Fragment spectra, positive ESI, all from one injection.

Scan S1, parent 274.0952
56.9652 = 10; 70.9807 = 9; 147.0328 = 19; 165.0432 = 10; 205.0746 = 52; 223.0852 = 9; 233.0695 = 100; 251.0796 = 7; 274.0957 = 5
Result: Likely calcium adduct ion: CaC10H20NO5+. Confidence 0.82. Retention time: 1.8 min.

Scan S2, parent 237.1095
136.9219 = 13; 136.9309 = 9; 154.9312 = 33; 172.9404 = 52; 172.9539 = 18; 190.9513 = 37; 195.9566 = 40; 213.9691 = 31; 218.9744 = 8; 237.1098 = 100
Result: Composition C11H18NaO4+; not identified further. Another ion of the same compound would help confirm this. Much of the strong signal is not assigned to this ion. Retention time: 2.2 min.

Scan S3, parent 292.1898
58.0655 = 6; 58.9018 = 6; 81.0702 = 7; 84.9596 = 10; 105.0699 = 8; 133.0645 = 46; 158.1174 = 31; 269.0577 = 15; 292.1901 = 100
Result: Fragments with one fitting formula: 158.1174 C8H16NO2+, 105.0699 C8H9+, 81.0702 C6H9+, 58.0655 C3H8N+. Retention time: 2.2 min.

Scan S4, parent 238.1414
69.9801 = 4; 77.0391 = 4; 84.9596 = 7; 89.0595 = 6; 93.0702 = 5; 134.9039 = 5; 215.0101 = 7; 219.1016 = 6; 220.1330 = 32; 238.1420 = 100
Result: Fragments with one fitting formula: 89.0595 C4H9O2+. Retention time: 2.4 min.

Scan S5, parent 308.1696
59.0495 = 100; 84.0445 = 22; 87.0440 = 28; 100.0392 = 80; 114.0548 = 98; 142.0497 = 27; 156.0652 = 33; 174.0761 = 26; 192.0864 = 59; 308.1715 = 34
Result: Ranked ion formulas (unconfirmed): C13H26NO7+ (98% of fragment height). Under C13H26NO7+: fragments: 192.0864 C7H14NO5+, 174.0761 C7H12NO4+, 156.0652 C7H10NO3+, 87.0440 C4H7O2+, 59.0495 C3H7O+. Retention time: 2.6 min.

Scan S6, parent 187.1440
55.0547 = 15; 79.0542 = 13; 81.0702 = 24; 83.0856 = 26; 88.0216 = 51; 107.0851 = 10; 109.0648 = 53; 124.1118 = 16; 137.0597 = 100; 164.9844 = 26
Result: Composition C9H19N2O2+; not identified further. This scan alone may not settle the call. Much of the strong signal is not assigned to this ion. Retention time: 2.8 min.

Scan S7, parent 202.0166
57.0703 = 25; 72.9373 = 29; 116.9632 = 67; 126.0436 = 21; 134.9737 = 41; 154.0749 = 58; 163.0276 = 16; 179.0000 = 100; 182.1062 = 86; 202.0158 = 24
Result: Reads as inorganic or metal-containing ion. Confidence 0.80. Retention time: 3.0 min.

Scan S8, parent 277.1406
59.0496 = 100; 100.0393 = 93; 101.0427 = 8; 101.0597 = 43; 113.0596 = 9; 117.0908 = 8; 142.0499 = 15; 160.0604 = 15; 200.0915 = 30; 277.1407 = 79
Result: Fragments with one fitting formula: 160.0604 C6H10NO4+, 142.0499 C6H8NO3+, 117.0908 C6H13O2+, 113.0596 C6H9O2+, 101.0597 C5H9O2+, 100.0393 C4H6NO2+, 59.0496 C3H7O+. Retention time: 3.2 min.

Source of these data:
Species: Mus musculus
Instrument: Q Exactive
Study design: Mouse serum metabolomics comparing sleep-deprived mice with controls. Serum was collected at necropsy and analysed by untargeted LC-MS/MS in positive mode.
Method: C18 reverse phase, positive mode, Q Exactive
Treatment: sleep deprivation
Strain: C57BL/6N
Material: serum
Extract: methanol-water (4:1)
Title: ONR Primary - plasma
Keywords: sleep, GNPS, plasma, metabolomics
MassIVE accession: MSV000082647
